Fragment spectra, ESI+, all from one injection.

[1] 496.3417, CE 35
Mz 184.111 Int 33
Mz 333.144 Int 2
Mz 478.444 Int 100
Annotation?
Best ion formula, uncertain: C24H51NO7P+. This scan alone may not settle the call. Much of the strong signal is not assigned to this ion. Eluted at 43.1 min.

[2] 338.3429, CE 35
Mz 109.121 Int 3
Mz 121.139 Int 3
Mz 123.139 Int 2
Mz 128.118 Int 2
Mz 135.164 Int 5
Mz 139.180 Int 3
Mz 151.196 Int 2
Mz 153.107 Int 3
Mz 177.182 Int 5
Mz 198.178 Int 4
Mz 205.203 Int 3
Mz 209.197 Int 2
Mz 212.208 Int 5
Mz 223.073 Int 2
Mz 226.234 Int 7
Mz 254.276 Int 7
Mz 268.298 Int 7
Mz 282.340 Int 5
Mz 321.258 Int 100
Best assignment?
Ion formula C22H44NO+; adduct and structure open. This scan alone may not settle the call. Much of the strong signal is not assigned to this ion. Eluted at 41.6 min.

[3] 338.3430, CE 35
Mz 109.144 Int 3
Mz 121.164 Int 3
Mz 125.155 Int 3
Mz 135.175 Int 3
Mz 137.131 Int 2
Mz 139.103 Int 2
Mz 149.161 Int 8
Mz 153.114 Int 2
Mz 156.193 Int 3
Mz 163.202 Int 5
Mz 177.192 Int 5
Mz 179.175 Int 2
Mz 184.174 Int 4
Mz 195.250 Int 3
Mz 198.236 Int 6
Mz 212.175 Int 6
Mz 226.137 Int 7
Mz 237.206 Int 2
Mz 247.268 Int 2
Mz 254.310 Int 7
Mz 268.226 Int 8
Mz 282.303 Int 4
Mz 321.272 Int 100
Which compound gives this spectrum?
Ion formula C22H44NO+; adduct and structure open. This scan alone may not settle the call. Much of the strong signal is not assigned to this ion. Eluted at 41.6 min.

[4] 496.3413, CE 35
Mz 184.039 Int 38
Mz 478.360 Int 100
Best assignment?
Best ion formula, uncertain: C24H51NO7P+. This scan alone may not settle the call. Much of the strong signal is not assigned to this ion. Eluted at 43.0 min.

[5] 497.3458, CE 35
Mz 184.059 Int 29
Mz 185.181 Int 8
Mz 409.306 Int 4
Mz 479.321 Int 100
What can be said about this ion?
Best ion formula, uncertain: C24H51NO7P+. What was isolated is the M+1 isotope of that ion. Eluted at 42.9 min.

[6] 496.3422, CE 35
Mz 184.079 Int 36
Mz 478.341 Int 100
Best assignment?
Best ion formula, uncertain: C24H51NO7P+. This scan alone may not settle the call. Much of the strong signal is not assigned to this ion. Eluted at 43.0 min.

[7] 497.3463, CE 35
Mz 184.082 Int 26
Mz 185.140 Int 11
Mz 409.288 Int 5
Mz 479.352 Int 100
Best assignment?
Best ion formula, uncertain: C24H51NO7P+. What was isolated is the M+1 isotope of that ion. Eluted at 43.0 min.

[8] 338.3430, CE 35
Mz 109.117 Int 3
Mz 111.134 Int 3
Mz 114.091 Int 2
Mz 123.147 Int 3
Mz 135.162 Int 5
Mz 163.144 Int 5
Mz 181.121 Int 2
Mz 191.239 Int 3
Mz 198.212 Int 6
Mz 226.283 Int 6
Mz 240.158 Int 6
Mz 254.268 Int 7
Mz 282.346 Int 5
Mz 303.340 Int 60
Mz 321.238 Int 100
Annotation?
Ion formula C22H44NO+; adduct and structure open. This scan alone may not settle the call. Much of the strong signal is not assigned to this ion. Eluted at 41.6 min.

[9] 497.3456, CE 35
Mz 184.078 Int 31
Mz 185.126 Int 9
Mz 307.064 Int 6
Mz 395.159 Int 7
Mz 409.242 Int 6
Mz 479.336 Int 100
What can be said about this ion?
Best ion formula, uncertain: C24H51NO7P+. What was isolated is the M+1 isotope of that ion. Estimated probability 0.59. Eluted at 43.1 min.

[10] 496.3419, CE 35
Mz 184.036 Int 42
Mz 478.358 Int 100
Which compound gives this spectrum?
Best ion formula, uncertain: C24H51NO7P+. This scan alone may not settle the call. Much of the strong signal is not assigned to this ion. Eluted at 42.9 min.

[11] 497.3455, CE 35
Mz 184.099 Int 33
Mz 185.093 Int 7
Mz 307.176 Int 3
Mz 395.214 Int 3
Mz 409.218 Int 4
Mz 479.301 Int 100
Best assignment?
Best ion formula, uncertain: C24H51NO7P+. What was isolated is the M+1 isotope of that ion. Eluted at 43.0 min.

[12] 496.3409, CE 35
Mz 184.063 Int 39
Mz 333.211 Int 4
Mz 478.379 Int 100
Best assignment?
Ion formula C24H51NO7P+; adduct and structure open. This scan alone may not settle the call. Much of the strong signal is not assigned to this ion. Eluted at 43.2 min.

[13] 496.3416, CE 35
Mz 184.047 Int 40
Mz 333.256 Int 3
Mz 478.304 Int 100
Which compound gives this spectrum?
Best ion formula, uncertain: C24H51NO7P+. This scan alone may not settle the call. Estimated probability 0.85. Eluted at 43.1 min.

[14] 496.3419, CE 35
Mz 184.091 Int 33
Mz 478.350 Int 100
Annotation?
Best ion formula, uncertain: C24H51NO7P+. This scan alone may not settle the call. Much of the strong signal is not assigned to this ion. Eluted at 43.1 min.

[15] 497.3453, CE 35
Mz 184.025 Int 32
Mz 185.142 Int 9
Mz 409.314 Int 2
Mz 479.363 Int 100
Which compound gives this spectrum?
Best ion formula, uncertain: C24H51NO7P+. What was isolated is the M+1 isotope of that ion. Eluted at 43.0 min.

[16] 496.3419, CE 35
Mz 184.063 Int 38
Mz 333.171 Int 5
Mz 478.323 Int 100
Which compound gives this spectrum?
Ion formula C24H51NO7P+; adduct and structure open. This scan alone may not settle the call. Much of the strong signal is not assigned to this ion. Eluted at 43.2 min.

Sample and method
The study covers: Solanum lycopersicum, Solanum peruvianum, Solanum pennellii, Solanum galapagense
Mass spectrometer: LTQ-FT (Thermo Fisher Scientific)
This injection: organism: Solanum pennellii; cultivar: LA0716; tissue: fruit
Data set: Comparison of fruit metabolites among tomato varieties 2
